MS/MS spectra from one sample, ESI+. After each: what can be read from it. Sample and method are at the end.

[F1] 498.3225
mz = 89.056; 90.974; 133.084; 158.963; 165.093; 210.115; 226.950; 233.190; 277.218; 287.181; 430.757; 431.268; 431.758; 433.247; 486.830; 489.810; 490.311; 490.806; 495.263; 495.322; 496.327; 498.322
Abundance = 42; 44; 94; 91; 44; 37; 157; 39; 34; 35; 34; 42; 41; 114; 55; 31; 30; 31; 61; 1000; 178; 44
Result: Tentative composition C23H49NO8P+. The call may need more than this one scan. Much of the strong signal is not assigned to this ion. It comes off at 14.5 min.

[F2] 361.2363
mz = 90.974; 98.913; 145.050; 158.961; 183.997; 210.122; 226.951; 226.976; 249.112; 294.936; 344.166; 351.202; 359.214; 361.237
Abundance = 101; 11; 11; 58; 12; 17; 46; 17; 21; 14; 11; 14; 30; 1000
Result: Tentative composition C20H34NaO4+. This scan alone may not settle the call. It comes off at 14.5 min.

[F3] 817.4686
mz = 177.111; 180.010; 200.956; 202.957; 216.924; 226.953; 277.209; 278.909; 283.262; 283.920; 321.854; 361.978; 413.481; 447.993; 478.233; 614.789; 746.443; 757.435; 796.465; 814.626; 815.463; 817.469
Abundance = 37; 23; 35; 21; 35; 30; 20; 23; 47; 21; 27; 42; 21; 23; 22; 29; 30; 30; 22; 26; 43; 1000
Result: Tentative composition C40H74KO14+. Another ion of the same compound would help confirm this. It comes off at 14.5 min.

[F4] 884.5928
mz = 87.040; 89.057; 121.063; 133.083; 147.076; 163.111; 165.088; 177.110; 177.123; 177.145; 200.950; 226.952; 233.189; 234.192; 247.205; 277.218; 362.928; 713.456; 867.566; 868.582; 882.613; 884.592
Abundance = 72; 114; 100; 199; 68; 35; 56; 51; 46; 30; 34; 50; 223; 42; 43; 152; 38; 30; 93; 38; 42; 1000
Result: Tentative composition C44H86NO16+. It comes off at 14.5 min.

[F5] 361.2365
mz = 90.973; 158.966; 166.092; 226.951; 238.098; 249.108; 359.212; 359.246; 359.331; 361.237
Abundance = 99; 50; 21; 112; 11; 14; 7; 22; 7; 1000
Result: Tentative composition C20H34NaO4+. This scan alone may not settle the call. It comes off at 14.5 min.

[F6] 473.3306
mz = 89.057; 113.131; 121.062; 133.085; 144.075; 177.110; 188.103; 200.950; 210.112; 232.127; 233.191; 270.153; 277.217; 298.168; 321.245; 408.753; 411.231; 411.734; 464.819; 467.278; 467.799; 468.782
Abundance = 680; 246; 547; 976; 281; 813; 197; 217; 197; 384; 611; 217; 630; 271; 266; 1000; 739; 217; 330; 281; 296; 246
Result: By mass alone: 144.075 C5H10N3O2+, 113.131 C8H17+. No confident formula. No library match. It comes off at 14.6 min.

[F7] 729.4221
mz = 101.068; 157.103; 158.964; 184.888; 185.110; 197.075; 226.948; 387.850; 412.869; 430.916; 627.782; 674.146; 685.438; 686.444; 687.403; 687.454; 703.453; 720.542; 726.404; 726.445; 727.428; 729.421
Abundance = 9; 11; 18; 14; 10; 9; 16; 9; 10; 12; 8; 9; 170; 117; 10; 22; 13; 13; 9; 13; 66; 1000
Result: Tentative composition C39H62NaO11+. This scan alone may not settle the call. It comes off at 14.6 min.

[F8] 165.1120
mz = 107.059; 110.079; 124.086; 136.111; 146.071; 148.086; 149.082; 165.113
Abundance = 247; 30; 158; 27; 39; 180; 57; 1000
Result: Tentative composition C8H13N4+. It comes off at 14.6 min.
Peak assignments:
165.113 precursor
149.082 C7H9N4+ (loss of CH4)
148.086 C8H10N3+ (loss of NH3)
124.086 C6H10N3+ (loss of C2H3N)
107.059 C6H7N2+ (loss of C2H6N2)

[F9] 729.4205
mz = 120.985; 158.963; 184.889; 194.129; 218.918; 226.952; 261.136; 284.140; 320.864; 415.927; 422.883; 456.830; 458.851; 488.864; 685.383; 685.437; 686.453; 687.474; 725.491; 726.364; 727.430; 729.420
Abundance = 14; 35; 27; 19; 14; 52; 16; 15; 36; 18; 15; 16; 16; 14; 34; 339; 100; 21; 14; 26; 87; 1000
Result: Tentative composition C39H62NaO11+. This scan alone may not settle the call. It comes off at 14.6 min.

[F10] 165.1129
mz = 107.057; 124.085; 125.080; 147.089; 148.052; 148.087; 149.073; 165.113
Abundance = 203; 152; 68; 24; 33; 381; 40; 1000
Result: The ion is C8H13N4+. This scan alone may not settle the call. It comes off at 14.6 min.

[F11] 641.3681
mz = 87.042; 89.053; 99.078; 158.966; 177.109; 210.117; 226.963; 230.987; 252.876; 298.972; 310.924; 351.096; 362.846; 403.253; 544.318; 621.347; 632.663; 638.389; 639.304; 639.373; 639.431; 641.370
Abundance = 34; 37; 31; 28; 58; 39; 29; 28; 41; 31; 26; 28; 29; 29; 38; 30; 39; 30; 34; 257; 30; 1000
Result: The ion is C32H58KO10+. Another ion of the same compound would help confirm this. It comes off at 14.6 min.

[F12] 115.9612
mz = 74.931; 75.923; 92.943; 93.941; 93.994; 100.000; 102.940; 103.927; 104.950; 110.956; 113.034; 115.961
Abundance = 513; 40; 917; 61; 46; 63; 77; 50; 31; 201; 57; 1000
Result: Reads as inorganic or metal-containing ion. It comes off at 14.7 min.

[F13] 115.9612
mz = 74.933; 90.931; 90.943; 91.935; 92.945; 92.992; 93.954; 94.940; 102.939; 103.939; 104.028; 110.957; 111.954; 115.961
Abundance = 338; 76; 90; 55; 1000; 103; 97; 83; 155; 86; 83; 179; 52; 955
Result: Reads as inorganic or metal-containing ion. It comes off at 14.7 min.

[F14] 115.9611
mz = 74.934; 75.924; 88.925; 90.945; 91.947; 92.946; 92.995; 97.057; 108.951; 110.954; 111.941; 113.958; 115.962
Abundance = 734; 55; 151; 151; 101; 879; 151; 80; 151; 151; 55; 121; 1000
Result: Reads as inorganic or metal-containing ion. It comes off at 14.7 min.

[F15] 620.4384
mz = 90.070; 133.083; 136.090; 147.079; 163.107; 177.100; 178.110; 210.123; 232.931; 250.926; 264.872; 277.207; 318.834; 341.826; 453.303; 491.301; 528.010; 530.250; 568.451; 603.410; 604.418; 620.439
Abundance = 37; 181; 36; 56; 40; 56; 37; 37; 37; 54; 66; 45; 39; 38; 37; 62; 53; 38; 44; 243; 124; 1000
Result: The ion is C32H62NO10+. This scan alone may not settle the call. It comes off at 14.7 min.

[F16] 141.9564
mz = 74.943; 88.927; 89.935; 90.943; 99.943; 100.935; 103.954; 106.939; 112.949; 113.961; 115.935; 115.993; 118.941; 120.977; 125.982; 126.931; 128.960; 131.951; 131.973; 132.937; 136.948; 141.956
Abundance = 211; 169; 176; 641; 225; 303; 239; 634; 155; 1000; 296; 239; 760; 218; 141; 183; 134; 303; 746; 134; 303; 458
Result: Reads as inorganic or metal-containing ion. This scan alone may not settle the call. It comes off at 14.7 min.

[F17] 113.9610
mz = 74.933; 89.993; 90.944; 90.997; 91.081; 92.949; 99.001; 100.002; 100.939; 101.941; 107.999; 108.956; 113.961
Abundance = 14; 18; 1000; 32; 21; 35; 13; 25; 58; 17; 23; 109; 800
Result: Reads as inorganic or metal-containing ion. It comes off at 14.8 min.

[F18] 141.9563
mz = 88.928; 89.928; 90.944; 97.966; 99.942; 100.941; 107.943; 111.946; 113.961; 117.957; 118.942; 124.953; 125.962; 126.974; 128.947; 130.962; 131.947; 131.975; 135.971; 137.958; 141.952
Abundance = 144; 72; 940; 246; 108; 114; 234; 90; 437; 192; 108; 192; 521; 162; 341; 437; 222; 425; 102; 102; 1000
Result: Reads as inorganic or metal-containing ion. It comes off at 14.8 min.

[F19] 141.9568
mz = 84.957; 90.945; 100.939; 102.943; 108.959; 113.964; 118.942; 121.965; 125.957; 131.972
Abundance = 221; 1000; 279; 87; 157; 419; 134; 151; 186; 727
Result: Reads as inorganic or metal-containing ion. It comes off at 14.8 min.

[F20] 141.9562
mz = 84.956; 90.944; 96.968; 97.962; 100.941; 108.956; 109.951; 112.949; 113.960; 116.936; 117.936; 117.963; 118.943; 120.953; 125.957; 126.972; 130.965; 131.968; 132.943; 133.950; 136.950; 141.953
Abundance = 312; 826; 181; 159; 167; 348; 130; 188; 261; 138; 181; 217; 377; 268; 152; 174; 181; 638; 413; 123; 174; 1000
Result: Reads as inorganic or metal-containing ion. This scan alone may not settle the call. It comes off at 14.8 min.

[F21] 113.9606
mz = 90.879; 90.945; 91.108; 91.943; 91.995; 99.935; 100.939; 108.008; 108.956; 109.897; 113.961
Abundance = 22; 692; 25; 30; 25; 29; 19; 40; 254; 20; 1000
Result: Reads as inorganic or metal-containing ion. It comes off at 14.8 min.

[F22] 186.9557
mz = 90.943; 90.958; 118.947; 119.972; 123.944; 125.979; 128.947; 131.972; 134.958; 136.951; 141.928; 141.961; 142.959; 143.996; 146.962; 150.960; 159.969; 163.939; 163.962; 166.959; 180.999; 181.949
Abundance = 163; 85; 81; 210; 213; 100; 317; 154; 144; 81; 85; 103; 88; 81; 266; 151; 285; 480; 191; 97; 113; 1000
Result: Reads as inorganic or metal-containing ion. This scan alone may not settle the call. It comes off at 14.8 min.

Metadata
Species: Citrus sinensis
Mass spectrometer: maXis 4G
Run details: material: leaf; extract: ethanol (100%)
Study: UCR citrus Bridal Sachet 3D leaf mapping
